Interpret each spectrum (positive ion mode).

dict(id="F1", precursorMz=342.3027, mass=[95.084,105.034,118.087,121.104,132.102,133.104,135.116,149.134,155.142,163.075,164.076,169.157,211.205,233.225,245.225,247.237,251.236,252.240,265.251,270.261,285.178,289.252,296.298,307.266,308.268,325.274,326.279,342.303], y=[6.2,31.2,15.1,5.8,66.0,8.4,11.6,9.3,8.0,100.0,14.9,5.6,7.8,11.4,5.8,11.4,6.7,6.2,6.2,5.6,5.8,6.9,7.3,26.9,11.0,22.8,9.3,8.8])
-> Tentative composition C20H40NO3+. tR 420 s.
Fragment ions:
- 95.084 C7H11+
- 105.034 C7H5O+
- 118.087 C5H12NO2+
- 132.102 C6H14NO2+
- 135.116 C10H15+
- 155.142 C10H19O+
- 169.157 C11H21O+
- 211.205 C14H27O+
- 233.225 C17H29+
- 245.225 C18H29+ loss of C2H11NO3
- 251.236 C17H31O+ loss of C3H9NO2
- 265.251 C18H33O+ loss of C2H7NO2
- 289.252 C20H33O+ loss of 2 H2O + NH3
- 325.274 C20H37O3+ loss of NH3

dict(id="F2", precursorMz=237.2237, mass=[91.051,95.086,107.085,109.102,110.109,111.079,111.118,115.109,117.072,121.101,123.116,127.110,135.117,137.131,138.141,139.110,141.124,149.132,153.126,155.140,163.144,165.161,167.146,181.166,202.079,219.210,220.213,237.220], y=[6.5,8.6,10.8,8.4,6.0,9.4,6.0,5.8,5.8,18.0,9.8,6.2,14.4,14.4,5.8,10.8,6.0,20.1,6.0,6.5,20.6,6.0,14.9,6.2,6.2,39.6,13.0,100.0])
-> Tentative composition C16H29O+. tR 429 s.
Ranked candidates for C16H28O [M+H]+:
- 0.46 Ambroxide, CC1(C)CCCC2(C)C1CCC1(C)OCCC12
- 0.04 2,5,5-trimethyl-3-(6-methylhepta-1,5-dien-2-yl)oxane, C=C(CCC=C(C)C)C1CC(C)(C)COC1C
- 0.50 other
Fragment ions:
- 95.086 C7H11+
- 107.085 C8H11+
- 109.102 C8H13+
- 111.079 C7H11O+
- 111.118 C8H15+
- 121.101 C9H13+
- 123.116 C9H15+
- 127.110 C8H15O+
- 135.117 C10H15+
- 137.131 C10H17+
- 139.110 C9H15O+ loss of C7H14
- 149.132 C11H17+ loss of C5H12O
- 153.126 C10H17O+ loss of C6H12
- 165.161 C12H21+ loss of C4H8O
- 219.210 C16H27+ loss of H2O

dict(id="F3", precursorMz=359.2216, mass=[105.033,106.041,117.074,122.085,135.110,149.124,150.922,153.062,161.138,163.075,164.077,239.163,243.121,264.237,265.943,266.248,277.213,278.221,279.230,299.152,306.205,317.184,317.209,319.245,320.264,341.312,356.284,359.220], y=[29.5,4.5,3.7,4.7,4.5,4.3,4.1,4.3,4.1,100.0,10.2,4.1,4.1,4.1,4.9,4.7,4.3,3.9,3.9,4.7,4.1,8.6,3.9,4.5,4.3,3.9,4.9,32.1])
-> Tentative composition C20H32NaO4+. This ion alone may not settle the call. tR 418 s.
Fragment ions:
- 105.033 C7H5O+
- 163.075 C10H11O2+
- 359.220 precursor

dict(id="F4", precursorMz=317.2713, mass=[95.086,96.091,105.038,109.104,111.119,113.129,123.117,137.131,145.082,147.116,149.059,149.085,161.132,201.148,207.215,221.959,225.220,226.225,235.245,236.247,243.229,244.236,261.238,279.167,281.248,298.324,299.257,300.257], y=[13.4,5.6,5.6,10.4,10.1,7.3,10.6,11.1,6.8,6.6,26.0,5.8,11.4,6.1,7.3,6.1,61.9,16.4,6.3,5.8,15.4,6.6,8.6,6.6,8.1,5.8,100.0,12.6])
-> Likely the lipid MG 15:0 (C18H36O4, [M+H]+). tR 412 s.
Fragment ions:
- 95.086 C7H11+
- 123.117 C9H15+
- 137.131 C10H17+
- 147.116 C11H15+
- 161.132 C12H17+
- 201.148 C11H21O3+
- 225.220 C15H29O+ loss of C3H8O3
- 243.229 C15H31O2+ loss of C3H6O2
- 281.248 C18H33O2+ loss of 2 H2O
- 299.257 C18H35O3+ loss of H2O

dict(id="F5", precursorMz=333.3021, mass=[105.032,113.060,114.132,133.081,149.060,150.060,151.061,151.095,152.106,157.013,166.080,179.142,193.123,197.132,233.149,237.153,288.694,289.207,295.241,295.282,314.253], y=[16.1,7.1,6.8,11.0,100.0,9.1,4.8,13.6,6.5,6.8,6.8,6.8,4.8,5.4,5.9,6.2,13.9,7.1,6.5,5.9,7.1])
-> Ion formula C19H41O4+; adduct and structure open. A better scan would help confirm this. tR 410 s.

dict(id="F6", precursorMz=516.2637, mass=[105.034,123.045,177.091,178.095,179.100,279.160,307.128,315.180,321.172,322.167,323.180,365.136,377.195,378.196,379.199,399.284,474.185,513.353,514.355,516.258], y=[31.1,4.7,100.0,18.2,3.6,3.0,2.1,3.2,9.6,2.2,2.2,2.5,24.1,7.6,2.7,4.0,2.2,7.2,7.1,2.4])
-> Ion C28H38NO8+, likely [M+NH4]+ of C28H34O8; structure open. tR 408 s.
Fragment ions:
- 105.034 C7H5O+
- 123.045 C7H7O2+
- 177.091 C11H13O2+
- 377.195 C21H29O6+
- 516.258 precursor

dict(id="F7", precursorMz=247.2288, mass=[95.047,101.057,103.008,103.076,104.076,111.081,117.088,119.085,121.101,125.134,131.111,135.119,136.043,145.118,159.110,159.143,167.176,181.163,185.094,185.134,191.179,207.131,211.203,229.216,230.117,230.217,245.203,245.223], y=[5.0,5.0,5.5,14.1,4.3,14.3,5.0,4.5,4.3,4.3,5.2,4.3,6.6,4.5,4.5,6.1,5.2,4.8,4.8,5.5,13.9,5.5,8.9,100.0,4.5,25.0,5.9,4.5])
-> Tentative composition C14H31O3+. A better scan would help confirm this. tR 419 s.
Fragment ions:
- 103.076 C5H11O2+
- 111.081 C7H11O+
- 117.088 C6H13O2+
- 121.101 C9H13+
- 211.203 C14H27O+ loss of 2 H2O
- 229.216 C14H29O2+ loss of H2O

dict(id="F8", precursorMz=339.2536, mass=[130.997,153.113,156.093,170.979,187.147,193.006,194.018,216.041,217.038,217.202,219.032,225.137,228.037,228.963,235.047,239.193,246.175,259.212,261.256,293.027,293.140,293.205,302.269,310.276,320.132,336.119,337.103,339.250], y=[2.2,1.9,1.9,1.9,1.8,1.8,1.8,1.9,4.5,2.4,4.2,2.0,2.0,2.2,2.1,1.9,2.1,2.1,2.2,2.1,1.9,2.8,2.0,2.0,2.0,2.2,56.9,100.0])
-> Ion formula C18H36NaO4+; adduct and structure open. This ion alone may not settle the call. tR 412 s.

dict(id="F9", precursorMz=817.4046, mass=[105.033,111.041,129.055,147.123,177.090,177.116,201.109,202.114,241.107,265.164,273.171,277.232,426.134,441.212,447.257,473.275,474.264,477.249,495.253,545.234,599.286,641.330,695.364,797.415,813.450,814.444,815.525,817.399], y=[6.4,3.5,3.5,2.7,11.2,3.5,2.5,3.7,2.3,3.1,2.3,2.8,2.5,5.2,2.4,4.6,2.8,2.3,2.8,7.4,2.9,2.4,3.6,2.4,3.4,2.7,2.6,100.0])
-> Tentative composition C41H62NaO15+. This ion alone may not settle the call. tR 402 s.
Fragment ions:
- 105.033 C7H5O+
- 111.041 C4H8NaO2+
- 129.055 C6H9O3+
- 241.107 C12H17O5+
- 265.164 C12H25O6+
- 273.171 C14H25O5+
- 473.275 C24H41O9+
- 817.399 precursor

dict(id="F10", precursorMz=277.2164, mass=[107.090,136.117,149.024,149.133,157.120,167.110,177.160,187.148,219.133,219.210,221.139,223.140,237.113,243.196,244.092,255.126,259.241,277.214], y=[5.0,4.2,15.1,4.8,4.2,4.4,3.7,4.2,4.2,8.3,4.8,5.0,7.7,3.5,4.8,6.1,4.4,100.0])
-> Tentative composition C18H29O2+. A better scan would help confirm this. tR 429 s.

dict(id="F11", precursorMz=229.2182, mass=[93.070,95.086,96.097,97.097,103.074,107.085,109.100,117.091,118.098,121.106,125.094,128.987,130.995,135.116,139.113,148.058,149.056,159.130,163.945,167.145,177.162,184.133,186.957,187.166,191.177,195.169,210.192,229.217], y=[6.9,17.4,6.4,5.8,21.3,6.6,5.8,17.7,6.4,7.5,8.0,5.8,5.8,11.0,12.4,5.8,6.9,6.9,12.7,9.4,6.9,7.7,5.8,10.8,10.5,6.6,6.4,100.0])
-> Tentative composition C14H29O2+. tR 414 s.

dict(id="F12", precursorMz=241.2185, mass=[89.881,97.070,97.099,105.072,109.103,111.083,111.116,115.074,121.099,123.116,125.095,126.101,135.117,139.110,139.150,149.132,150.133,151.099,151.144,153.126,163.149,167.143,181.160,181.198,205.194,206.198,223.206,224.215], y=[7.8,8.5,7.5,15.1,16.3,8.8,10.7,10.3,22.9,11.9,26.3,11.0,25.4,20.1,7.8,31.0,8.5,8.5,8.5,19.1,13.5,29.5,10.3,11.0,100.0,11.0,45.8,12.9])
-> Ion C15H29O2+, likely [M+H]+ of C15H28O2; structure open. tR 409 s.
Fragment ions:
- 97.099 C7H13+
- 111.116 C8H15+
- 115.074 C6H11O2+
- 121.099 C9H13+
- 123.116 C9H15+
- 125.095 C8H13O+
- 139.110 C9H15O+
- 153.126 C10H17O+ loss of C5H12O
- 167.143 C11H19O+ loss of C4H10O
- 205.194 C15H25+ loss of 2 H2O
- 223.206 C15H27O+ loss of H2O

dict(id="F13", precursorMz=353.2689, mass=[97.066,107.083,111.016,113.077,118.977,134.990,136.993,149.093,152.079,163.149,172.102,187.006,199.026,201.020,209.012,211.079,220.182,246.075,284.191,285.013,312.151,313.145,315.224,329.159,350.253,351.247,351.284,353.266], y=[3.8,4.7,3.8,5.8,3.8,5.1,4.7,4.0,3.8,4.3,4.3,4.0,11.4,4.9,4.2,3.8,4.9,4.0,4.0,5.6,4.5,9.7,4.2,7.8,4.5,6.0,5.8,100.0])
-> Tentative composition C21H37O4+. A better scan would help confirm this. tR 429 s.

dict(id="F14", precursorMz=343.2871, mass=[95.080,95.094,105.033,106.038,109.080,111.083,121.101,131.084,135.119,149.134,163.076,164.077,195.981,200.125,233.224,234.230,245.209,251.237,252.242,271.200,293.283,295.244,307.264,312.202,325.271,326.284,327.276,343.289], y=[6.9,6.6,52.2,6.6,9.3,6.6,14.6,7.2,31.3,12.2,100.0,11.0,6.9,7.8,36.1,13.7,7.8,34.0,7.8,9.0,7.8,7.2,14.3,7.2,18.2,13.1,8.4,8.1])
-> Tentative composition C20H39O4+. A better scan would help confirm this. tR 427 s.
Fragment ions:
- 105.033 C7H5O+
- 121.101 C9H13+
- 131.084 C10H11+
- 233.224 C17H29+
- 245.209 C14H29O3+ loss of C6H10O
- 251.237 C17H31O+ loss of C3H8O3
- 307.264 C20H35O2+ loss of 2 H2O
- 325.271 C20H37O3+ loss of H2O

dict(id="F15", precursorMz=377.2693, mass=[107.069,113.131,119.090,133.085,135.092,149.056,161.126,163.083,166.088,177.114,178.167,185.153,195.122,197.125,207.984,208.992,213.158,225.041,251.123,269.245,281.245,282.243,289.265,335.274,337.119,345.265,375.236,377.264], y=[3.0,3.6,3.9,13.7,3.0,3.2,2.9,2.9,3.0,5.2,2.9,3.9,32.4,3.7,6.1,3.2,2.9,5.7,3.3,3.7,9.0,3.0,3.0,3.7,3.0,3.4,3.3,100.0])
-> Tentative composition C21H38NaO4+. This ion alone may not settle the call. tR 415 s.

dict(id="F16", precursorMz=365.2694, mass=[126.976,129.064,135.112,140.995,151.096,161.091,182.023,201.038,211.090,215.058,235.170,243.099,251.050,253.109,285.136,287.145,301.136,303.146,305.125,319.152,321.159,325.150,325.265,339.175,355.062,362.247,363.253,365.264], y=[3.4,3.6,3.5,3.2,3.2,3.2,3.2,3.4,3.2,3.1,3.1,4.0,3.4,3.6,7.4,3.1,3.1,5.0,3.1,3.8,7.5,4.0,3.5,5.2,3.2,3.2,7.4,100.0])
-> Tentative composition C20H38NaO4+. This ion alone may not settle the call. tR 421 s.

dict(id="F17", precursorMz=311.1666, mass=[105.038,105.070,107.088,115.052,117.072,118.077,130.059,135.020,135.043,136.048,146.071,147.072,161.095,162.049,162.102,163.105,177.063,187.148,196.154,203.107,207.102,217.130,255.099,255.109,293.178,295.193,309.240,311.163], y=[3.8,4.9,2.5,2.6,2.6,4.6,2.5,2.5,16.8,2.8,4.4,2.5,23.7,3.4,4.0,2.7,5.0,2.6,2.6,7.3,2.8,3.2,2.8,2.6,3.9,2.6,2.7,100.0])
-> Tentatively Avobenzone, COc1ccc(C(=O)CC(=O)c2ccc(C(C)(C)C)cc2)cc1 (C20H22O3, [M+H]+). tR 430 s.
Ranked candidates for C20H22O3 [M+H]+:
- 0.56 Avobenzone, COc1ccc(C(=O)CC(=O)c2ccc(C(C)(C)C)cc2)cc1
- 0.44 other
Fragment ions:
- 105.070 C8H9+
- 135.043 C8H7O2+
- 161.095 C11H13O+
- 187.148 C14H19+
- 203.107 C13H15O2+
- 207.102 C12H15O3+
- 255.099 C16H15O3+ loss of C4H8
- 311.163 precursor

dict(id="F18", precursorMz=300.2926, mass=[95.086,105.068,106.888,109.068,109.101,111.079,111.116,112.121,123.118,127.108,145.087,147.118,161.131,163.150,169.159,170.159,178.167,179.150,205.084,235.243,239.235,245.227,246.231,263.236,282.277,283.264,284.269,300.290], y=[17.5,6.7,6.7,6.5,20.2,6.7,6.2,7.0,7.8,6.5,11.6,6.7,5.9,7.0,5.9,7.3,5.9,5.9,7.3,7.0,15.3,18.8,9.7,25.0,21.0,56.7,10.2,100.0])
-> Tentative composition C18H38NO2+. tR 405 s.
Ranked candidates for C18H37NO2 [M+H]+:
- 0.30 Palmitoylethanolamide, CCCCCCCCCCCCCCCC(=O)NCCO
- 0.70 other
Fragment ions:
- 95.086 C7H11+
- 105.068 C8H9+
- 109.101 C8H13+
- 111.079 C7H11O+
- 111.116 C8H15+
- 123.118 C9H15+
- 161.131 C12H17+
- 169.159 C11H21O+
- 235.243 C17H31+ loss of CH7NO2
- 239.235 C16H31O+ loss of C2H7NO
- 282.277 C18H36NO+ loss of H2O
- 283.264 C18H35O2+ loss of NH3
- 300.290 precursor

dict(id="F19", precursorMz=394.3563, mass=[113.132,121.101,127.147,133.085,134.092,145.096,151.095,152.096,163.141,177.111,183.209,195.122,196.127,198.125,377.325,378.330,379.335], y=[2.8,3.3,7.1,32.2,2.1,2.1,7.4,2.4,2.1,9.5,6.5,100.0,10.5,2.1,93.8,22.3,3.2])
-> Ion C21H48NO5+, likely [M+NH4]+ of C21H44O5; structure open. tR 409 s.
Ranked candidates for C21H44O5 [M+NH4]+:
- 0.10 2-[2-[2-(2-tridecoxyethoxy)ethoxy]ethoxy]ethanol, CCCCCCCCCCCCCOCCOCCOCCOCCO
- 0.90 other
Fragment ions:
- 127.147 C9H19+
- 151.095 C6H15O4+
- 183.209 C13H27+
- 195.122 C8H19O5+
- 377.325 C21H45O5+ loss of NH3

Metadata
Sample origin: Homo sapiens
Acquired on: maXis
Study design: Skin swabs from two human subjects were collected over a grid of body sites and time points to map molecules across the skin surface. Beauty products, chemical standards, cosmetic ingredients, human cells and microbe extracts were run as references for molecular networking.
This injection: material: skin swab
Data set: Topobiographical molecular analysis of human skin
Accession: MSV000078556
